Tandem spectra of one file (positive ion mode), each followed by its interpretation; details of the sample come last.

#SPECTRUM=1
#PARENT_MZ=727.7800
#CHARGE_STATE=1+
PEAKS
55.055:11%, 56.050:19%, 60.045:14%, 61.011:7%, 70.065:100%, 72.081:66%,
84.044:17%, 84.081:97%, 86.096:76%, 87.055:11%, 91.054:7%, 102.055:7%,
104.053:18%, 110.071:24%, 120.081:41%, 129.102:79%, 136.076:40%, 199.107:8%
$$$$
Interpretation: Low-mass fragments fit 136.076 C8H10NO+, 129.102 C6H13N2O+, 120.081 C8H10N+, 110.071 C5H8N3+, 102.055 C4H8NO2+, 91.054 C7H7+, 87.055 C3H7N2O+, 86.096 C5H12N+, 84.081 C5H10N+, 84.044 C4H6NO+, 72.081 C4H10N+, 70.065 C4H8N+, 60.045 C2H6NO+, 56.050 C3H6N+, 55.055 C4H7+. Often a marker: 136.076 (tyrosine immonium), 120.081 (phenylalanine immonium), 110.071 (histidine immonium); isomers are possible. No formula scored well. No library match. RT 4.4 min.

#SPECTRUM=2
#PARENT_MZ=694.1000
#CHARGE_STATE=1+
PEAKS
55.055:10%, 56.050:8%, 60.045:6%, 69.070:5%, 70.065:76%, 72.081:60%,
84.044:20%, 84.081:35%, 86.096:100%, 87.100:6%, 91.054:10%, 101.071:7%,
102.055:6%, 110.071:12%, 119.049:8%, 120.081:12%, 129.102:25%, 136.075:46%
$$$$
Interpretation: Low-mass fragments fit 136.075 C8H10NO+, 129.102 C6H13N2O+, 120.081 C8H10N+, 110.071 C5H8N3+, 102.055 C4H8NO2+, 101.071 C4H9N2O+, 91.054 C7H7+, 86.096 C5H12N+, 84.081 C5H10N+, 84.044 C4H6NO+, 72.081 C4H10N+, 70.065 C4H8N+, 60.045 C2H6NO+, 56.050 C3H6N+, 55.055 C4H7+. Often a marker: 136.075 (tyrosine immonium), 86.096 (leucine or isoleucine immonium), 84.081 (lysine or pipecolate immonium); isomers are possible. No formula scored well. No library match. RT 4.5 min.

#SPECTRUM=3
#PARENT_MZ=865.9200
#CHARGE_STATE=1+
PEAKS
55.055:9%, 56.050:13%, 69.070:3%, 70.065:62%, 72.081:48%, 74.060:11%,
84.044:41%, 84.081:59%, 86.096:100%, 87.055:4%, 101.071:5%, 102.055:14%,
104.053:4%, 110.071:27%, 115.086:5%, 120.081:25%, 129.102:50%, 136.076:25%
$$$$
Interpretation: Low-mass fragments fit 136.076 C8H10NO+, 129.102 C6H13N2O+, 120.081 C8H10N+, 110.071 C5H8N3+, 102.055 C4H8NO2+, 86.096 C5H12N+, 84.081 C5H10N+, 84.044 C4H6NO+, 74.060 C3H8NO+, 72.081 C4H10N+, 70.065 C4H8N+, 56.050 C3H6N+, 55.055 C4H7+. Often a marker: 136.076 (tyrosine immonium), 120.081 (phenylalanine immonium), 110.071 (histidine immonium); isomers are possible. No formula scored well. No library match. RT 4.5 min.

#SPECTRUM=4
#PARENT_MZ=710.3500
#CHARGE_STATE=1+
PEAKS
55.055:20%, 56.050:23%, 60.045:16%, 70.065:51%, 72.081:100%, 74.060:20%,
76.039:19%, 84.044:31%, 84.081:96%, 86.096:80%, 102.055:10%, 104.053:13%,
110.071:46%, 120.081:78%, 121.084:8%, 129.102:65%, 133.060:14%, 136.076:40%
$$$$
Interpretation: Low-mass fragments fit 136.076 C8H10NO+, 129.102 C6H13N2O+, 120.081 C8H10N+, 110.071 C5H8N3+, 102.055 C4H8NO2+, 86.096 C5H12N+, 84.081 C5H10N+, 84.044 C4H6NO+, 76.039 C2H6NO2+, 74.060 C3H8NO+, 72.081 C4H10N+, 70.065 C4H8N+, 60.045 C2H6NO+, 56.050 C3H6N+, 55.055 C4H7+. Often a marker: 136.076 (tyrosine immonium), 120.081 (phenylalanine immonium), 110.071 (histidine immonium); isomers are possible. No formula scored well. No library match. RT 4.4 min.

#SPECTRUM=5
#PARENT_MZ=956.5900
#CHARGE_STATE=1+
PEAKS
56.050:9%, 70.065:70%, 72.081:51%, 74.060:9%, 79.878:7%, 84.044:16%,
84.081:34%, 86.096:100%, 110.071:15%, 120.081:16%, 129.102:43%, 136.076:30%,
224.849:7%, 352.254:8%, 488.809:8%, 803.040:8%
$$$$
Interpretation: Low-mass fragments fit 136.076 C8H10NO+, 129.102 C6H13N2O+, 120.081 C8H10N+, 110.071 C5H8N3+, 86.096 C5H12N+, 84.081 C5H10N+, 84.044 C4H6NO+, 74.060 C3H8NO+, 72.081 C4H10N+, 70.065 C4H8N+, 56.050 C3H6N+. Often a marker: 136.076 (tyrosine immonium), 120.081 (phenylalanine immonium), 110.071 (histidine immonium); isomers are possible. No formula scored well. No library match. RT 5.6 min.

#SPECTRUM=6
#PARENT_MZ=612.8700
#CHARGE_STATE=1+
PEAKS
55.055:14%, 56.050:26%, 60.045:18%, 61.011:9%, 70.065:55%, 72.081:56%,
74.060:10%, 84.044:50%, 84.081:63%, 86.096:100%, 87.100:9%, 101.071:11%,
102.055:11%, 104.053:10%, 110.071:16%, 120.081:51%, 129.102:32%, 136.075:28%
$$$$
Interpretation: Low-mass fragments fit 136.075 C8H10NO+, 129.102 C6H13N2O+, 120.081 C8H10N+, 110.071 C5H8N3+, 102.055 C4H8NO2+, 101.071 C4H9N2O+, 86.096 C5H12N+, 84.081 C5H10N+, 84.044 C4H6NO+, 74.060 C3H8NO+, 72.081 C4H10N+, 70.065 C4H8N+, 60.045 C2H6NO+, 56.050 C3H6N+, 55.055 C4H7+. Often a marker: 136.075 (tyrosine immonium), 120.081 (phenylalanine immonium), 110.071 (histidine immonium); isomers are possible. No formula scored well. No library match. RT 4.6 min.

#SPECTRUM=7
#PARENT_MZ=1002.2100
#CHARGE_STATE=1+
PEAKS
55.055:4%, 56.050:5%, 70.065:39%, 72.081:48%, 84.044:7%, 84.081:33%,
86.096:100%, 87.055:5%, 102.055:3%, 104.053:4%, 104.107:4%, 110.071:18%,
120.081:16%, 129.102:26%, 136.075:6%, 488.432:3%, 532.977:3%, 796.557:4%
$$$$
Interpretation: Low-mass fragments fit 136.075 C8H10NO+, 129.102 C6H13N2O+, 120.081 C8H10N+, 110.071 C5H8N3+, 86.096 C5H12N+, 84.081 C5H10N+, 84.044 C4H6NO+, 72.081 C4H10N+, 70.065 C4H8N+, 56.050 C3H6N+. Often a marker: 120.081 (phenylalanine immonium), 110.071 (histidine immonium), 86.096 (leucine or isoleucine immonium); isomers are possible. No formula scored well. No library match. RT 5.8 min.

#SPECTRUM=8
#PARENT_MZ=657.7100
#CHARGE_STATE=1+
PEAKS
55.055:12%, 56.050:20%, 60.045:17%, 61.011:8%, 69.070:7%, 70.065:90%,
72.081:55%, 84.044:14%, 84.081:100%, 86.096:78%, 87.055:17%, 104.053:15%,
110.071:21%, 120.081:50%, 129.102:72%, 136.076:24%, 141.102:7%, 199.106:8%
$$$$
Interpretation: Low-mass fragments fit 141.102 C7H13N2O+, 136.076 C8H10NO+, 129.102 C6H13N2O+, 120.081 C8H10N+, 110.071 C5H8N3+, 87.055 C3H7N2O+, 86.096 C5H12N+, 84.081 C5H10N+, 84.044 C4H6NO+, 72.081 C4H10N+, 70.065 C4H8N+, 69.070 C5H9+, 60.045 C2H6NO+, 56.050 C3H6N+, 55.055 C4H7+. Often a marker: 136.076 (tyrosine immonium), 120.081 (phenylalanine immonium), 110.071 (histidine immonium); isomers are possible. No formula scored well. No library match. RT 4.4 min.

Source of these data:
Organism or sample type: Mus musculus
Instrument: Q Exactive
Preparation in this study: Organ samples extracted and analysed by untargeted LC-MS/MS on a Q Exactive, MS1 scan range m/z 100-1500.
Material: blood
Sex: female
Dataset: ABX 3D Mouse Plates 22-28
